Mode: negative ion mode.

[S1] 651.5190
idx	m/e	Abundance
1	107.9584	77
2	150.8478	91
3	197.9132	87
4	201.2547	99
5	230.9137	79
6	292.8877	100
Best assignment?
Reads as inorganic or metal-containing ion. Estimated probability 0.65. Retention 6.5 min. Energy setting: 30.

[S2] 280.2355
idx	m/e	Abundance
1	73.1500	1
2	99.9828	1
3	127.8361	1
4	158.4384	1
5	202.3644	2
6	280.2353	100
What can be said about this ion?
Best ion formula, uncertain: C18H31O2-. The selected precursor is its M+1 isotope peak. Retention 6.5 min. Energy setting: 30.

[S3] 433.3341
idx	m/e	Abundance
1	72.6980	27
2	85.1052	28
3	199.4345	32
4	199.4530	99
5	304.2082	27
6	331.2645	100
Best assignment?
Best ion formula, uncertain: C27H45O4-. A better scan would help confirm this. Much of the strong signal is not assigned to this ion. Retention 11.8 min. Energy setting: 30.

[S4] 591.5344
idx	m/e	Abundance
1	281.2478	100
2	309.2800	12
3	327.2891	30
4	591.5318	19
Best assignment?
Tentatively 9-[(Z)-octadec-9-enoyl]oxyicosanoic acid, CCCCCCCCC=CCCCCCCCC(=O)OC(CCCCCCCCCCC)CCCCCCCC(=O)O or a related isomer (C38H72O4, [M-H]-). Class: Fatty Acyls. Estimated probability 0.51. Retention 6.8 min. Energy setting: 30.
Structure candidates for C38H72O4 [M-H]-, most likely first: 2-[(Z)-octadec-9-enoyl]oxyicosanoic acid, CCCCCCCCC=CCCCCCCCC(=O)OC(CCCCCCCCCCCCCCCCCC)C(=O)O, p=15%; 9-[(Z)-octadec-9-enoyl]oxyicosanoic acid, CCCCCCCCC=CCCCCCCCC(=O)OC(CCCCCCCCCCC)CCCCCCCC(=O)O, p=11%; 12-[(Z)-octadec-9-enoyl]oxyicosanoic acid, CCCCCCCCC=CCCCCCCCC(=O)OC(CCCCCCCC)CCCCCCCCCCC(=O)O, p=10%; 11-[(Z)-octadec-9-enoyl]oxyicosanoic acid, CCCCCCCCC=CCCCCCCCC(=O)OC(CCCCCCCCC)CCCCCCCCCC(=O)O, p=9%; 14-[(Z)-octadec-9-enoyl]oxyicosanoic acid, CCCCCCCCC=CCCCCCCCC(=O)OC(CCCCCC)CCCCCCCCCCCCC(=O)O, p=9%; something else, p=46%
Annotated peaks: 281.2478 C18H33O2-; 309.2800 C20H37O2-; 327.2891 C20H39O3-; 591.5318 C38H71O4- precursor

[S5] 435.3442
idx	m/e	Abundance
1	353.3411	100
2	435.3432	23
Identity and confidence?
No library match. Candidate ion formulas, none certain: C27H47O4- (score 0.23, explains 70%). Retention 4.8 min. Energy setting: 30.

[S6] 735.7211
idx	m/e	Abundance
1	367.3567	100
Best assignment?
Best ion formula, uncertain: C48H95O4-. Estimated probability 0.88. Retention 5.1 min. Energy setting: 30.
Annotated peaks: 367.3567 C24H47O2-

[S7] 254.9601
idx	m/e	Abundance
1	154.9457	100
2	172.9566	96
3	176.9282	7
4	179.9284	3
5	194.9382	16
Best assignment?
Reads as inorganic or metal-containing ion. Estimated probability 0.80. The spectrum may be mixed. Retention 8.0 min. Energy setting: 30.

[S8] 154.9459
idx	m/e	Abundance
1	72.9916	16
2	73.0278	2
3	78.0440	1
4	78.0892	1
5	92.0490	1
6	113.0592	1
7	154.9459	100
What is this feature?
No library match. No confident formula. Retention 10.6 min. Energy setting: 30.

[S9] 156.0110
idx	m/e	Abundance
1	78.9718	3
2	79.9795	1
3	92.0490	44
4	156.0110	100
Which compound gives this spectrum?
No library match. Candidate ion formulas, none certain: C6H6NO2S- (score 0.67, explains 85%). Top candidate: [M-H]- of C6H7NO2S. Retention 8.6 min. Energy setting: 30.

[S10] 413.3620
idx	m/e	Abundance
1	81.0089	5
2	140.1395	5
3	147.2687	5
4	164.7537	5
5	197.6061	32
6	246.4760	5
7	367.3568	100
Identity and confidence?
Ion formula C25H49O4-; adduct and structure open. Estimated probability 1.00. Retention 5.1 min. Energy setting: 30.
Annotated peaks: 367.3568 C24H47O2-

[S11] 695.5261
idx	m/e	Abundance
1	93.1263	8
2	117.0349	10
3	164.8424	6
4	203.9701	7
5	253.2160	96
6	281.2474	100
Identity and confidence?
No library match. Candidate ion formulas, none certain: C44H71O6- (score 0.24, explains 74%). Retention 6.4 min. Energy setting: 30.

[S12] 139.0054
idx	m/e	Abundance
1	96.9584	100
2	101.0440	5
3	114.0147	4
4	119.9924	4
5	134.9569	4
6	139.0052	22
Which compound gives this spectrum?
Reads as inorganic or metal-containing ion. Estimated probability 0.65. Retention 4.1 min. Energy setting: 30.

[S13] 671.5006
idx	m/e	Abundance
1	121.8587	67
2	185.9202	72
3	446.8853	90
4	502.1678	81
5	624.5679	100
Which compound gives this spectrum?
Reads as inorganic or metal-containing ion. Estimated probability 0.65. Retention 5.0 min. Energy setting: 30.

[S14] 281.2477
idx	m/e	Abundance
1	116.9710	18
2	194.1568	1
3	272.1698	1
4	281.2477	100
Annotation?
Best ion formula, uncertain: C18H33O2-. Retention 12.2 min. Energy setting: 30.

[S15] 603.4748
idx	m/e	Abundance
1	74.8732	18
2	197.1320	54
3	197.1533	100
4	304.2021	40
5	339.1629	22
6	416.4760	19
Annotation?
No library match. Candidate ion formulas, none certain: C34H68O6P- (score 0.45, explains 64%); C41H63O3- (score 0.22, explains 64%). Retention 6.9 min. Energy setting: 30.

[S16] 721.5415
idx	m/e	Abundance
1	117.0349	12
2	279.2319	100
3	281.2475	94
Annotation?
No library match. Candidate ion formulas, none certain: C39H77O11- (score 0.52, explains 94%); C46H73O6- (score 0.29, explains 94%). Assuming C39H77O11-: fragments: 281.2475 C18H33O2-, 279.2319 C18H31O2-, 117.0349 C8H5O-. Retention 6.5 min. Energy setting: 30.

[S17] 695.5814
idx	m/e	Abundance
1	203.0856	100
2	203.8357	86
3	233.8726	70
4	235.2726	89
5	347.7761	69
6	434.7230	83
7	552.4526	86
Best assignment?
Best ion formula, uncertain: C42H79O7-. Much of the strong signal is not assigned to this ion. Retention 8.2 min. Energy setting: 30.

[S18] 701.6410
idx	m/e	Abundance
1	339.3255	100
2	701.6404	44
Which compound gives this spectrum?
Best ion formula, uncertain: C44H86NaO4-. Retention 4.4 min. Energy setting: 30.
Annotated peaks: 339.3255 C22H43O2-; 701.6404 C44H86NaO4- precursor

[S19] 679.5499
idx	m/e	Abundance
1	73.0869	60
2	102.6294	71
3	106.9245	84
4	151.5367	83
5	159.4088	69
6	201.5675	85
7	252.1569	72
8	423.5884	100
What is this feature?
Best ion formula, uncertain: C41H75O7-. Much of the strong signal is not assigned to this ion. Retention 7.4 min. Energy setting: 30.

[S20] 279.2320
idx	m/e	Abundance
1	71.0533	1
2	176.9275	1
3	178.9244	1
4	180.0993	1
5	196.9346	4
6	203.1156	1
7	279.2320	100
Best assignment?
Reads as inorganic or metal-containing ion. Estimated probability 0.80. Retention 6.0 min. Energy setting: 30.

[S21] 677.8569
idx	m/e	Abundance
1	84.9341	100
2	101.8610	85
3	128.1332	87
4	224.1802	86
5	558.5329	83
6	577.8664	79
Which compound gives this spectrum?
Reads as inorganic or metal-containing ion. Estimated probability 0.65. The spectrum may be mixed. Retention 6.5 min. Energy setting: 30.

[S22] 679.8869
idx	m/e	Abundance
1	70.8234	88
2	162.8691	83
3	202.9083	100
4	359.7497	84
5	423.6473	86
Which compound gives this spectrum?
Reads as multiply charged ion. This ion alone may not settle the call. Estimated probability 0.90. The spectrum may be mixed. Retention 7.0 min. Energy setting: 30.

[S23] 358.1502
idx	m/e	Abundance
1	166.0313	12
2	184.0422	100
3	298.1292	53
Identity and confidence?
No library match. Candidate ion formulas, none certain: C17H28NO3S2- (score 0.12, explains 79%). Losses from the precursor: C2H4O2 to 298.1292. Retention 11.8 min. Energy setting: 30.

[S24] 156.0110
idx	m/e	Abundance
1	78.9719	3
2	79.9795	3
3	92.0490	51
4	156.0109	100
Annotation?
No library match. Candidate ion formulas, none certain: C6H6NO2S- (score 0.64, explains 85%). Top candidate: [M-H]- of C6H7NO2S. Retention 7.4 min. Energy setting: 30.

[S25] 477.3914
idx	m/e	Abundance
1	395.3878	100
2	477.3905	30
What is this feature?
Best ion formula, uncertain: C30H53O4-. Estimated probability 0.54. Retention 5.9 min. Energy setting: 30.
Structure candidates for C29H52O2 [M+HCOO]-, most likely first: 5-Tricosyl-1,3-benzenediol, CCCCCCCCCCCCCCCCCCCCCCCc1cc(O)cc(O)c1, p=26%; something else, p=74%
Annotated peaks: 395.3878 C26H51O2-; 477.3905 C30H53O4- precursor

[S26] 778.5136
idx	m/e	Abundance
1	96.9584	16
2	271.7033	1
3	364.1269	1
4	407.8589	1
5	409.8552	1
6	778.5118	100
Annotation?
Likely the lipid SHexCer 34:1;O2 (C40H77NO11S, [M-H]-). Estimated probability 0.81. Retention 3.9 min. Energy setting: 30.
Annotated peaks: 96.9584 HO4S-; 364.1269 C11H26NO10S-; 778.5118 C40H76NO11S- precursor

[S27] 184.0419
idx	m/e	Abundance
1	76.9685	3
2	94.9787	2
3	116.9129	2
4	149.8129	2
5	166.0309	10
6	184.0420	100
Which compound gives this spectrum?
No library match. Candidate ion formulas, none certain: C8H10NO2S- (score 0.10, explains 34%). Losses from the precursor: H2O to 166.0309. Retention 4.2 min. Energy setting: 30.

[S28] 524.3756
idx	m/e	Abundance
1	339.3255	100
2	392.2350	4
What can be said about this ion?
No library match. Candidate ion formulas, none certain: C30H54NO4S- (score 0.16, explains 71%); C33H50NO4- (score 0.11, explains 71%). Retention 4.4 min. Energy setting: 30.

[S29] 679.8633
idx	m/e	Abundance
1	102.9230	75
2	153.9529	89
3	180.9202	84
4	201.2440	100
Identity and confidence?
Reads as inorganic or metal-containing ion. Estimated probability 0.65. The spectrum may be mixed. Retention 7.1 min. Energy setting: 30.

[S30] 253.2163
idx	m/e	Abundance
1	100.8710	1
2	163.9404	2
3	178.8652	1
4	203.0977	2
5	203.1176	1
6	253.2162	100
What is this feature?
Best ion formula, uncertain: C16H29O2-. Retention 6.4 min. Energy setting: 30.

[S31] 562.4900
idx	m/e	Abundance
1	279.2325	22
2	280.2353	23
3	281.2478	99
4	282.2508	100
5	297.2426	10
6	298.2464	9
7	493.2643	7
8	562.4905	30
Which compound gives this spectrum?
Ion formula C36H65O4-; adduct and structure open. The selected precursor is its M+1 isotope peak. Retention 5.8 min. Energy setting: 30.

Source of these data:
Organism: Homo sapiens
Instrument: Thermo Q Exactive Plus Orbitrap
Sample: material: jejunum lumen supernatant; method: CSH, negative mode; time: time point 8; factor: Time point 8
Title: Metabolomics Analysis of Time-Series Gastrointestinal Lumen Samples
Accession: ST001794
